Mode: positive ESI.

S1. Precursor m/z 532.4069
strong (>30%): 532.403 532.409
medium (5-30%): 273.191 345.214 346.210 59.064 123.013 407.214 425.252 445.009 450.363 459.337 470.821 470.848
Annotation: Ion formula probably C30H59O5S+. The selected precursor is its M+1 isotope peak. RT 7.4 min.

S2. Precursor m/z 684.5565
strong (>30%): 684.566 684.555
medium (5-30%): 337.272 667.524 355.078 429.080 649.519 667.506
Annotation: Ion formula probably C43H74NO5+. RT 10.6 min.
Assigned peaks: 337.272 C21H37O3+; 649.519 C43H69O4+ loss of H2O + NH3; 667.524 C43H71O5+ loss of NH3; 684.555 C43H74NO5+ precursor

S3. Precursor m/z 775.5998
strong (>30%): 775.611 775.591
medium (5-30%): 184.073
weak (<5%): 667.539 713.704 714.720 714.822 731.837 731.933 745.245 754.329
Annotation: Ion C42H84N2O8P+, likely [M+NH4]+ of C42H80NO8P; structure open. RT 11.5 min.

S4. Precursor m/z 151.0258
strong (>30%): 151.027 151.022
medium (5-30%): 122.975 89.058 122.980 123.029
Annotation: Reads as inorganic or metal-containing ion. RT 16.5 min.

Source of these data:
Organism: Homo sapiens
Preparation in this study: Plasma lipid extraction; UPLC (ACQUITY H-Class) coupled to TripleTOF 5600 mass spectrometer.
Study design: Plasma lipidomics of women with cervical intraepithelial neoplasia grades 1 and 2/3, cervical cancer, and healthy controls. The study asks how plasma lipids change along progression from normal to precancer to cancer.
Material: plasma
Data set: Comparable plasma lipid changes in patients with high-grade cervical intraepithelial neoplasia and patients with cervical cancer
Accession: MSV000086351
